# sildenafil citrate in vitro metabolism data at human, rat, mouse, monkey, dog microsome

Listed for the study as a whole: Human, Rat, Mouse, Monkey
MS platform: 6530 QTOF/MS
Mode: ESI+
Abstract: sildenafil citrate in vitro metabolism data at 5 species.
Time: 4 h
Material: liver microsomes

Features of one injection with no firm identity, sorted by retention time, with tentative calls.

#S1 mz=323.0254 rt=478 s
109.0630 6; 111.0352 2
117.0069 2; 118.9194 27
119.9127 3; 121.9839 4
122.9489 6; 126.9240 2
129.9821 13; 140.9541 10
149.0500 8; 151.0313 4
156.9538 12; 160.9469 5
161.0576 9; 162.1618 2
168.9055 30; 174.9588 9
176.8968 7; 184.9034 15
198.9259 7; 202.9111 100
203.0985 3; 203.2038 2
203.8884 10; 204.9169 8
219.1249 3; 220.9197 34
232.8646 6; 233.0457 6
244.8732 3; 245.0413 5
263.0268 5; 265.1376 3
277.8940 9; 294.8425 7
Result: Likely inorganic or metal-containing ion. Confidence 0.65.

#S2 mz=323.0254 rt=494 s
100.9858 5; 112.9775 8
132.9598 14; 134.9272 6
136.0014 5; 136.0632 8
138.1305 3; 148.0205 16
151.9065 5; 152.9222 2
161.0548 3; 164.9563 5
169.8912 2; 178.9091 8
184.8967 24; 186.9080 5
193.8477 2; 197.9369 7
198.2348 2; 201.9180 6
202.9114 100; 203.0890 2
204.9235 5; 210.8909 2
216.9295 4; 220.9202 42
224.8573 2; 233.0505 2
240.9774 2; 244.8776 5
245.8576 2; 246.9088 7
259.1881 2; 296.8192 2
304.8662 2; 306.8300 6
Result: Likely inorganic or metal-containing ion. Confidence 0.65.

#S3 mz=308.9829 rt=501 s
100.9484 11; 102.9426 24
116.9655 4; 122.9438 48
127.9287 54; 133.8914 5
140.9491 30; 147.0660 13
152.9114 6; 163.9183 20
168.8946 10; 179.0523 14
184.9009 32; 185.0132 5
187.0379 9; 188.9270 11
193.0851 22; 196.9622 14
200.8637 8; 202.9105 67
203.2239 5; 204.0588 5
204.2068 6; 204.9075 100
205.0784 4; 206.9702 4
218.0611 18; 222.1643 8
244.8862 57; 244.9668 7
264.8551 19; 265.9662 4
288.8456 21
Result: Likely inorganic or metal-containing ion. Confidence 0.65.

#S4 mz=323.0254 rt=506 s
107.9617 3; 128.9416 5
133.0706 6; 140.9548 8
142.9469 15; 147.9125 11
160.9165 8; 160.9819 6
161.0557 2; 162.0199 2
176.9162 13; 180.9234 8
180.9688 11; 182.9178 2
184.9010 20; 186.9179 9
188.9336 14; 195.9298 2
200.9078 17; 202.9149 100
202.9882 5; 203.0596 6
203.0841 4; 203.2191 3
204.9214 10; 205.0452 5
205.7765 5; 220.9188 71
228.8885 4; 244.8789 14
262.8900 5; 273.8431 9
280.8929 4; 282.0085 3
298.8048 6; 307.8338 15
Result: Likely inorganic or metal-containing ion. Confidence 0.65.

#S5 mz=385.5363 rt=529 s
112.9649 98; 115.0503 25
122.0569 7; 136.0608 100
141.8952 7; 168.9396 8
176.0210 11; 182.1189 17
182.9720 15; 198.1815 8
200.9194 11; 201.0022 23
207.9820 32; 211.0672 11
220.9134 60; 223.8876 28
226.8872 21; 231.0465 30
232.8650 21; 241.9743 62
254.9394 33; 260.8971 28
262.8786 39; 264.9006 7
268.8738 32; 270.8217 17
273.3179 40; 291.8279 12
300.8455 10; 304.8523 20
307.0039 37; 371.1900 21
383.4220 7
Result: Likely inorganic or metal-containing ion. Confidence 0.65.

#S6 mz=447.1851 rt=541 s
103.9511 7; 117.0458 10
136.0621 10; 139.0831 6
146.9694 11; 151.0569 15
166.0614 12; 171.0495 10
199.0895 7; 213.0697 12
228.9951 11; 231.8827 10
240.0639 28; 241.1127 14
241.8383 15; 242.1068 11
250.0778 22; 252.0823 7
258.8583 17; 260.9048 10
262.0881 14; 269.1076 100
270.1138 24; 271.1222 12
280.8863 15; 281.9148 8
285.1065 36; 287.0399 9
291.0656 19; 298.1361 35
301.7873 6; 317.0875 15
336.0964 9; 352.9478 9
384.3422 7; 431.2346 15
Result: By mass alone: 166.0614 C7H8N3O2+, 136.0621 C5H6N5+. No confident formula. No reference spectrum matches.

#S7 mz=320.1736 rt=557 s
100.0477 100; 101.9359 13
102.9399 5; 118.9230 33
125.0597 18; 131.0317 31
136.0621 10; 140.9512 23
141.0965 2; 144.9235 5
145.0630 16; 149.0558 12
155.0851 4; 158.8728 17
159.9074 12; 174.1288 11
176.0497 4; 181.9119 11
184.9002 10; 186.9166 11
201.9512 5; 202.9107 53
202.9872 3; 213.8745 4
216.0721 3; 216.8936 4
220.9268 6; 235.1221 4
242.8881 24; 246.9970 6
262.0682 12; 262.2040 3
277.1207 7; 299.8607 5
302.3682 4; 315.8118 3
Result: By mass alone: 174.1288 C12H16N+, 136.0621 C5H6N5+. No confident formula. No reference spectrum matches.

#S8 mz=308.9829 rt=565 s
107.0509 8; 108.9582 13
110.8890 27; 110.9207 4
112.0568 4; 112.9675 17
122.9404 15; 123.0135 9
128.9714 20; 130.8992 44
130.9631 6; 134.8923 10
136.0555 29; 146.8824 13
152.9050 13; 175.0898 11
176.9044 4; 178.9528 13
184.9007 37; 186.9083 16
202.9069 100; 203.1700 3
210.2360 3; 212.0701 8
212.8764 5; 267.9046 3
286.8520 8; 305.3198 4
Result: Likely inorganic or metal-containing ion. Confidence 0.65.

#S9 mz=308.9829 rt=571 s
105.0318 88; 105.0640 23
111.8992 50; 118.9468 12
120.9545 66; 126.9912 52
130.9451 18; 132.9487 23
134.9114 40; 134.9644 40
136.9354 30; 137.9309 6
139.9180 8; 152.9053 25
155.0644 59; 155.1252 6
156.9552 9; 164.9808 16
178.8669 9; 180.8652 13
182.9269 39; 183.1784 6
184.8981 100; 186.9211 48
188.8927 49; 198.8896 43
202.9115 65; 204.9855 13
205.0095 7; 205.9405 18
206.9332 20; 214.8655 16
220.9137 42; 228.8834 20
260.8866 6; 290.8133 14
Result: Likely inorganic or metal-containing ion. Confidence 0.65.

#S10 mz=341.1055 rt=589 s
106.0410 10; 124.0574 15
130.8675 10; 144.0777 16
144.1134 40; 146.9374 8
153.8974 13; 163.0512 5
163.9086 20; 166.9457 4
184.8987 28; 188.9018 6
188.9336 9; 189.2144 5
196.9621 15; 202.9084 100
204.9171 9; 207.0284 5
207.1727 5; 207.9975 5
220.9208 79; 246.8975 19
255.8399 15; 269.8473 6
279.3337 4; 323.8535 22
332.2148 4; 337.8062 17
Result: By mass alone: 144.1134 C6H14N3O+, 144.0777 C5H10N3O2+. No confident formula. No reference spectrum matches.

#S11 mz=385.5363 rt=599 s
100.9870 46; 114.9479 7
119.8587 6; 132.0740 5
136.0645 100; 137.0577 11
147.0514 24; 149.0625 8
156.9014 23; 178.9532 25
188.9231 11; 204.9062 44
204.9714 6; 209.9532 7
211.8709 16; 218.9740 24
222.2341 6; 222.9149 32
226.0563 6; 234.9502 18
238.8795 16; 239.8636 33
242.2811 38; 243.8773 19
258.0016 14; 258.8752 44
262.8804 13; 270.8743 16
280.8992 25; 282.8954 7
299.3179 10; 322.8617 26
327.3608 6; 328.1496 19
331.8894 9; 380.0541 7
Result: Likely inorganic or metal-containing ion. Confidence 0.65.

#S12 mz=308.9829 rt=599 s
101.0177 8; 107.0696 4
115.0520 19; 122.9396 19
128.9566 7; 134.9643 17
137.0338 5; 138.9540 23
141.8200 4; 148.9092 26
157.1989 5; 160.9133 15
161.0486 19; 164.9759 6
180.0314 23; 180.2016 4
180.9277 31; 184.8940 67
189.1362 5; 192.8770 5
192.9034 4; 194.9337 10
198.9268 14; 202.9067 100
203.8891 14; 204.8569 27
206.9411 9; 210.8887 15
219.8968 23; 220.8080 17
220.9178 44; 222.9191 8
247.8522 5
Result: Likely inorganic or metal-containing ion. Confidence 0.65.

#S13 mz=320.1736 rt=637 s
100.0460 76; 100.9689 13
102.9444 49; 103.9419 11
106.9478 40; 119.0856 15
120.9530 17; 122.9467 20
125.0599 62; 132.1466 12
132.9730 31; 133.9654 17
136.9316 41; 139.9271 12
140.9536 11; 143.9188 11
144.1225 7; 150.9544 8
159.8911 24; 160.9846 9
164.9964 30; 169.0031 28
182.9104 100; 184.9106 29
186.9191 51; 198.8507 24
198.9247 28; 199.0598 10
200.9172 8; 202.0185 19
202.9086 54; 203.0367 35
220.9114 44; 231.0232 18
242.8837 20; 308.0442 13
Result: By mass alone: 125.0599 C7H9O2+, 119.0856 C9H11+. No confident formula. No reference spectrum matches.

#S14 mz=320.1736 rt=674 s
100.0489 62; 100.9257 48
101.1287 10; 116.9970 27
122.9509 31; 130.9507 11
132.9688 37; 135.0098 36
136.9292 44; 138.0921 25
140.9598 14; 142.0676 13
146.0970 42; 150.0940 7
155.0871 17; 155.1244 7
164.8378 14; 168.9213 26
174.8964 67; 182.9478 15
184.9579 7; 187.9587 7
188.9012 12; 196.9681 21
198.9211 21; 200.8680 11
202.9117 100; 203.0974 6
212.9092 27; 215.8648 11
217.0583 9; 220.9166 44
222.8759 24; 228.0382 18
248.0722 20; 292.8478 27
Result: By mass alone: 146.0970 C10H12N+, 138.0921 C8H12NO+. No confident formula. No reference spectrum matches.

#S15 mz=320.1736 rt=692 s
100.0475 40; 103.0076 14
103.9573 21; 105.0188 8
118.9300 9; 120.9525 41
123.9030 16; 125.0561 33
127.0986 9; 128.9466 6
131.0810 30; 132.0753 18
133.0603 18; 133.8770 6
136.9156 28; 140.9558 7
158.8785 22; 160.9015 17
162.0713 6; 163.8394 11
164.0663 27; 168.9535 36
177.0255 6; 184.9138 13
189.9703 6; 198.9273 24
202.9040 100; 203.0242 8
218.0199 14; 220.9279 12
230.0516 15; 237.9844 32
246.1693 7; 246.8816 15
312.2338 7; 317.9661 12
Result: By mass alone: 127.0986 C5H11N4+, 105.0188 C3H5O4+. No confident formula. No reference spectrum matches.

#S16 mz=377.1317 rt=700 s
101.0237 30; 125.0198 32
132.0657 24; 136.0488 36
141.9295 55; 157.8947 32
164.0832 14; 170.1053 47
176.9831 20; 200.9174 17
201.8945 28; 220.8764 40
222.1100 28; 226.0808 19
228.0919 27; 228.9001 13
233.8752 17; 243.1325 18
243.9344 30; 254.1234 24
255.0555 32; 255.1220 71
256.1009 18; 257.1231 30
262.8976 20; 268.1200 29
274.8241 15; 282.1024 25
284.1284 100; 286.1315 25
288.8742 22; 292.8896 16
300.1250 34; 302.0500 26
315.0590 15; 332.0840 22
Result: By mass alone: 132.0657 C5H10NO3+, 101.0237 C4H5O3+. No confident formula. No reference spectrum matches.
